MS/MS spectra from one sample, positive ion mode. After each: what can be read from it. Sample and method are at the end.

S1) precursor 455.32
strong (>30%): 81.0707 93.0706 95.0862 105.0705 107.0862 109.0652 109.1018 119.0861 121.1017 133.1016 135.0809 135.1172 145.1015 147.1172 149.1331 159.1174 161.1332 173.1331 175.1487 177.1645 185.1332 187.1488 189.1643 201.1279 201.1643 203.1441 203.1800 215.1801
Fragments with one fitting formula: 173.1331 C13H17+, 149.1331 C11H17+, 135.0809 C9H11O+, 119.0861 C9H11+, 109.1018 C8H13+, 109.0652 C7H9O+, 107.0862 C8H11+, 105.0705 C8H9+, 95.0862 C7H11+, 93.0706 C7H9+, 81.0707 C6H9+. RT 269 s.

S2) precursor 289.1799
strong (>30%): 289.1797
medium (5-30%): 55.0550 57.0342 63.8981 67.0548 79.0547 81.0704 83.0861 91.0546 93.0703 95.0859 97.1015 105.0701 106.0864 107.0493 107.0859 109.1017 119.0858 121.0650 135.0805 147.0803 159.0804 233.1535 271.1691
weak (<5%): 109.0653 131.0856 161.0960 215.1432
Fragments with one fitting formula: 131.0856 C10H11+, 119.0858 C9H11+, 109.1017 C8H13+, 109.0653 C7H9O+, 107.0859 C8H11+, 105.0701 C8H9+, 97.1015 C7H13+, 95.0859 C7H11+, 93.0703 C7H9+, 91.0546 C7H7+, 83.0861 C6H11+, 81.0704 C6H9+, 79.0547 C6H7+, 67.0548 C5H7+, 57.0342 C3H5O+, 55.0550 C4H7+. RT 258 s.

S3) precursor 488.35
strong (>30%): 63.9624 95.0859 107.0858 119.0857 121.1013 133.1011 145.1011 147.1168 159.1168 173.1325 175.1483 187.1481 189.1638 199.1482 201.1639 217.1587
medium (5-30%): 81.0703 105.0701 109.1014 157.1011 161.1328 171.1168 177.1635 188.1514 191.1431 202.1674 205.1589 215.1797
Fragments with one fitting formula: 173.1325 C13H17+, 171.1168 C13H15+, 157.1011 C12H13+, 119.0857 C9H11+, 109.1014 C8H13+, 107.0858 C8H11+, 105.0701 C8H9+, 95.0859 C7H11+, 81.0703 C6H9+. RT 260 s.

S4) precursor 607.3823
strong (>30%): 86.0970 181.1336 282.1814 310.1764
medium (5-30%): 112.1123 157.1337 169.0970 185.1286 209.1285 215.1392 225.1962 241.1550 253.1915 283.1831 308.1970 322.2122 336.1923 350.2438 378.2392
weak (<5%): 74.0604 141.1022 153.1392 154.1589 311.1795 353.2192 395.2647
Fragments with one fitting formula: 112.1123 C7H14N+, 86.0970 C5H12N+. RT 251 s.

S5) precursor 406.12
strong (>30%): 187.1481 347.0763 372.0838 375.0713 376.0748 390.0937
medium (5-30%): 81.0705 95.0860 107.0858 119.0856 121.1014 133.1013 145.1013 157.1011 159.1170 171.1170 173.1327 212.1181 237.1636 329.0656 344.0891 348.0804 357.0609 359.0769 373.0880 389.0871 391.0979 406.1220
[M+H]+ of C20H20O9; a weak lead is COc1cc(-c2oc3cc(O)c(OC)c(O)c3c(=O)c2OC)cc(OC)c1OC or something close to it. What was isolated is the M+1 isotope of that ion. Estimated probability 0.58. RT 257 s.

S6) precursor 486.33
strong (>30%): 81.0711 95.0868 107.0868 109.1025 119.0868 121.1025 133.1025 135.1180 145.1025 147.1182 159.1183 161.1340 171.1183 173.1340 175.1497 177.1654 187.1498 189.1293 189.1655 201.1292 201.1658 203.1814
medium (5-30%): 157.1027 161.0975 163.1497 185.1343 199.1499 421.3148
Best ion formula, uncertain: C30H45O5+. What was isolated is the M+1 isotope of that ion. RT 270 s.

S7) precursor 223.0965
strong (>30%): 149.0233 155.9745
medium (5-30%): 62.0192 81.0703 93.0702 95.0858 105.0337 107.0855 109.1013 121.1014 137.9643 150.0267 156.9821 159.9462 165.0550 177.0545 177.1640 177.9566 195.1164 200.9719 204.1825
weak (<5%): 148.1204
Fragments with one fitting formula: 109.1013 C8H13+, 107.0855 C8H11+, 95.0858 C7H11+, 93.0702 C7H9+, 81.0703 C6H9+. RT 254 s.

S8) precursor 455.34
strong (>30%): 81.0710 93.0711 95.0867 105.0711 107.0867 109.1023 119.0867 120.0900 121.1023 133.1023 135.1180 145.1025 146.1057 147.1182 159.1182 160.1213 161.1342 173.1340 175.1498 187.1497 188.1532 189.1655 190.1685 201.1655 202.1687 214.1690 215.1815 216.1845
Fragments with one fitting formula: 109.1023 C8H13+, 107.0867 C8H11+. RT 272 s.

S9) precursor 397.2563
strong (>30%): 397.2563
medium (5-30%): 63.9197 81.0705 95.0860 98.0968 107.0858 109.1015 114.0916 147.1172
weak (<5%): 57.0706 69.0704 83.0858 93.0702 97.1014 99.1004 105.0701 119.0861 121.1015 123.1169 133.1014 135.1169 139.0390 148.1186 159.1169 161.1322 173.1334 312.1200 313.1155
Fragments with one fitting formula: 173.1334 C13H17+, 119.0861 C9H11+, 109.1015 C8H13+, 107.0858 C8H11+, 105.0701 C8H9+, 98.0968 C6H12N+, 97.1014 C7H13+, 95.0860 C7H11+, 93.0702 C7H9+, 83.0858 C6H11+, 81.0705 C6H9+, 69.0704 C5H9+, 57.0706 C4H9+. RT 265 s.

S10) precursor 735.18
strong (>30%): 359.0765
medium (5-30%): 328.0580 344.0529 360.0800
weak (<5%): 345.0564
Unassigned. RT 255 s.

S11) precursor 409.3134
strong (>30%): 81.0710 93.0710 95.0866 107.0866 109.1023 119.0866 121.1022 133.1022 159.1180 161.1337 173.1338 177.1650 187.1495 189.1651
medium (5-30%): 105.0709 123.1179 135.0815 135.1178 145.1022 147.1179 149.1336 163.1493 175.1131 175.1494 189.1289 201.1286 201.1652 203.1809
Fragments with one fitting formula: 173.1338 C13H17+, 163.1493 C12H19+, 149.1336 C11H17+, 135.0815 C9H11O+, 119.0866 C9H11+, 109.1023 C8H13+, 107.0866 C8H11+, 105.0709 C8H9+, 95.0866 C7H11+. RT 269 s.

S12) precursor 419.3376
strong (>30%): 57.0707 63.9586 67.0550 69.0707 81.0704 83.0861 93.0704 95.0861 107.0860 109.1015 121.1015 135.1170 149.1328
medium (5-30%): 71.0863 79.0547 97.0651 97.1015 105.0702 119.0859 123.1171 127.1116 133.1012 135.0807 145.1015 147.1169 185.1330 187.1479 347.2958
Fragments with one fitting formula: 149.1328 C11H17+, 119.0859 C9H11+, 109.1015 C8H13+, 107.0860 C8H11+, 105.0702 C8H9+, 97.1015 C7H13+, 97.0651 C6H9O+, 95.0861 C7H11+, 93.0704 C7H9+, 83.0861 C6H11+, 81.0704 C6H9+, 79.0547 C6H7+, 71.0863 C5H11+, 69.0707 C5H9+, 67.0550 C5H7+, 57.0707 C4H9+. RT 266 s.

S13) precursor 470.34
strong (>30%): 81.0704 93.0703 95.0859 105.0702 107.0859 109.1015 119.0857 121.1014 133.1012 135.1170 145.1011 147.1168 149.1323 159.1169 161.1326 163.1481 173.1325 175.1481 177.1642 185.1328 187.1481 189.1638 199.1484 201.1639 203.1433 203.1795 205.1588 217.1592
Fragments with one fitting formula: 173.1325 C13H17+, 163.1481 C12H19+, 149.1323 C11H17+, 119.0857 C9H11+, 109.1015 C8H13+, 107.0859 C8H11+, 105.0702 C8H9+, 95.0859 C7H11+, 93.0703 C7H9+, 81.0704 C6H9+. RT 268 s.

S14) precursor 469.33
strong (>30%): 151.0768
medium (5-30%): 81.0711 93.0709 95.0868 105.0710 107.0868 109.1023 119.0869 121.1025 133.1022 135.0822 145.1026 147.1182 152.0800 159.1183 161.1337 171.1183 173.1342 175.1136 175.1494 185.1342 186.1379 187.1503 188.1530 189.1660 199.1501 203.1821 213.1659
Fragments with one fitting formula: 109.1023 C8H13+, 105.0710 C8H9+, 93.0709 C7H9+. RT 270 s.

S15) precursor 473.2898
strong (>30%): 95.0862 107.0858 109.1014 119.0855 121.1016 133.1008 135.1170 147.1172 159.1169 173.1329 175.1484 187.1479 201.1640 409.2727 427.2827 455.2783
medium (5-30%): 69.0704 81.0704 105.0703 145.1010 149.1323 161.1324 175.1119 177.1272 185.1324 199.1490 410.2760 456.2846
Fragments with one fitting formula: 173.1329 C13H17+, 149.1323 C11H17+, 119.0855 C9H11+, 109.1014 C8H13+, 107.0858 C8H11+, 105.0703 C8H9+, 95.0862 C7H11+, 81.0704 C6H9+, 69.0704 C5H9+. RT 262 s.

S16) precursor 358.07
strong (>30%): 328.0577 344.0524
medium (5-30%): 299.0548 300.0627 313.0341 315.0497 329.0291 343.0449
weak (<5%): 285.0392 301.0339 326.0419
Likely iron adduct ion: FeC14H22O7+. Estimated probability 0.90. RT 255 s.

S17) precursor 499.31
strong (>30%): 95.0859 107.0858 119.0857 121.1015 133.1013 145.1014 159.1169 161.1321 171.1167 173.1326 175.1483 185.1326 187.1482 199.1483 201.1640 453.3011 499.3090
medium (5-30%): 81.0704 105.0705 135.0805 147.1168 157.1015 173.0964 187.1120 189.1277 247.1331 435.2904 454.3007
Fragments with one fitting formula: 173.1326 C13H17+, 171.1167 C13H15+, 157.1015 C12H13+, 119.0857 C9H11+, 107.0858 C8H11+, 105.0705 C8H9+, 95.0859 C7H11+, 81.0704 C6H9+. RT 264 s.

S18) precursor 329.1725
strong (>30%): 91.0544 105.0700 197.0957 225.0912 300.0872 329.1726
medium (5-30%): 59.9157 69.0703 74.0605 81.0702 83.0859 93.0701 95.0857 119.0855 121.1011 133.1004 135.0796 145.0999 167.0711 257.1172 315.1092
Fragments with one fitting formula: 119.0855 C9H11+, 105.0700 C8H9+, 95.0857 C7H11+, 93.0701 C7H9+, 91.0544 C7H7+, 83.0859 C6H11+, 81.0702 C6H9+, 74.0605 C3H8NO+, 69.0703 C5H9+. RT 259 s.

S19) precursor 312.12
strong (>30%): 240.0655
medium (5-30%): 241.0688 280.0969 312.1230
Not annotated. RT 265 s.

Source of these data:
Organism or sample type: Euphorbiaceae
Mass spectrometer: Q-Exactive Plus
Preparation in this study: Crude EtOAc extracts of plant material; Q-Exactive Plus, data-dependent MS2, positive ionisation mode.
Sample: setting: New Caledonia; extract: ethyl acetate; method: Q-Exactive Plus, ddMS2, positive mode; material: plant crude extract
Project: New Caledonian Euphorbiaceae part1
